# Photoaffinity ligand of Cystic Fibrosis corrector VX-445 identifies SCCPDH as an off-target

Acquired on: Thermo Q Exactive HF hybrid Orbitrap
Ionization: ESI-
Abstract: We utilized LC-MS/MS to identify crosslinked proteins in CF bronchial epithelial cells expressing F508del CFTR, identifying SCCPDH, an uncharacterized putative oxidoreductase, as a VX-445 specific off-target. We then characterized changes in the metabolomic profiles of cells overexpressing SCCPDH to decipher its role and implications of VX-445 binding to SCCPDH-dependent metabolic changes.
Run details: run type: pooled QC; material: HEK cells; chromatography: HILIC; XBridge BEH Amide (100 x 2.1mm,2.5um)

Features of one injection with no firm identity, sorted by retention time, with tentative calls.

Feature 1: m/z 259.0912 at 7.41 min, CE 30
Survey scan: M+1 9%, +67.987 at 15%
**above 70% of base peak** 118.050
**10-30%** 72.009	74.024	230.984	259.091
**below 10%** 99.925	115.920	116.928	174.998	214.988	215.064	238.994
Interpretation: Unassigned.

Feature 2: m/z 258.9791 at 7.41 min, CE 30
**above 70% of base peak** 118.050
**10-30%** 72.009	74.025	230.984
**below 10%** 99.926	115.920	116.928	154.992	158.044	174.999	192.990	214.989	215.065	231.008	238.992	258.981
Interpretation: Formula candidates: C4H8N2O7PS- 0.21. The spectrum may be mixed.

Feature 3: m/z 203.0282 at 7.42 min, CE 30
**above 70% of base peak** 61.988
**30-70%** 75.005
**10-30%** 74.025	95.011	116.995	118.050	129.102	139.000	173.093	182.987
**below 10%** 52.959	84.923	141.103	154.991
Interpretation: Unassigned. The spectrum may be mixed.

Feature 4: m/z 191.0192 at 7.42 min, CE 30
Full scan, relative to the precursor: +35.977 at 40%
**above 70% of base peak** 102.948	111.008 [C5H3O3- (loss of CH4O4)]
**30-70%** 87.009 [C3H3O3-]
**10-30%** 85.029 [C4H5O2-]	104.995	142.992	170.987	191.019 [C6H7O7- precursor]
**below 10%** 68.974	84.071	116.039	146.938	172.813
Interpretation: Tentatively Citric acid, O=C(O)CC(O)(CC(=O)O)C(=O)O or a related isomer (C6H8O7, [M-H]-). (p = 0.67).
Structure candidates for C6H8O7 [M-H]-, most likely first: Citric acid, O=C(O)CC(O)(CC(=O)O)C(=O)O 49% | 2-(dioxiran-3-ylmethyl)-2-hydroxybutanedioic acid, O=C(O)CC(O)(CC1OO1)C(=O)O 5% | 4,5-dehydro-glucuronic acid, O=C(O)C1=C(O)C(O)C(O)C(O)O1 4% | something else 42%

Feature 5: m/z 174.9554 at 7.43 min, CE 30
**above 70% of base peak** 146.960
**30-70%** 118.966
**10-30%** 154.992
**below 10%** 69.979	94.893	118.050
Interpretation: Reads as inorganic or metal-containing ion. (p = 0.80)

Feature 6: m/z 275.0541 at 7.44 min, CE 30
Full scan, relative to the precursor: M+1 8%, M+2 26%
**above 70% of base peak** 89.024 [C3H5O3-]	149.045 [C5H9O5-]
**30-70%** 71.014 [C3H3O2-]	101.024 [C4H5O3-]	239.078 [C8H15O8- (loss of HCl)]	275.056 [C8H16ClO8- precursor]
**10-30%** 254.985
Interpretation: Best ion formula, uncertain: C8H16ClO8-. (p = 0.52).
Structure candidates for C8H16O8 [M+Cl]-, most likely first: OCC(O)C(O)C1OC(O)(CO)C(O)C1O 30% | OCC(O)C1OC(O)C(O)(CO)C(O)C1O 4% | glycero-galacto-Octulose, OCC(O)C1OC(O)(CO)C(O)C(O)C1O 3% | something else 63%

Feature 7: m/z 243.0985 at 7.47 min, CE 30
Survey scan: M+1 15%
**above 70% of base peak** 114.055 [C5H8NO2-]	243.098 [C10H15N2O5- precursor]
**30-70%** 199.109 [C9H15N2O3- (loss of CO2)]
**10-30%** 54.915	87.952	113.072 [C5H9N2O-]	128.035 [C5H6NO3-]	155.120 [C8H15N2O- (loss of C2O4)]	179.946	181.097 [C9H13N2O2- (loss of CH2O3)]	194.987	225.088 [C10H13N2O4- (loss of H2O)]
Interpretation: Tentatively Prolylglutamic acid, O=C(O)CCC(NC(=O)C1CCCN1)C(=O)O or a related isomer (C10H16N2O5, [M-H]-). Class: Carboxylic acids and derivatives. (p = 0.56).
Structure candidates for C10H16N2O5 [M-H]-, most likely first: Prolylglutamic acid, O=C(O)CCC(NC(=O)C1CCCN1)C(=O)O 56% | something else 44%

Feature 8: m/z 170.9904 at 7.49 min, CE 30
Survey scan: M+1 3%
**above 70% of base peak** 170.989 [C4H2F3O4- precursor]
**30-70%** 62.989 [CFO2-]	63.005 [C2HF2-]	92.995 [C3F3- (loss of CH2O4)]	104.995	106.994 [C3HF2O2- (loss of CHFO2)]	127.001 [C3H2F3O2- (loss of CO2)]	142.992
**10-30%** 70.942	127.075	151.001
Interpretation: Tentatively 2-(trifluoromethyl)propanedioic acid, O=C(O)C(C(=O)O)C(F)(F)F (C4H3F3O4, [M-H]-). (p = 0.55)
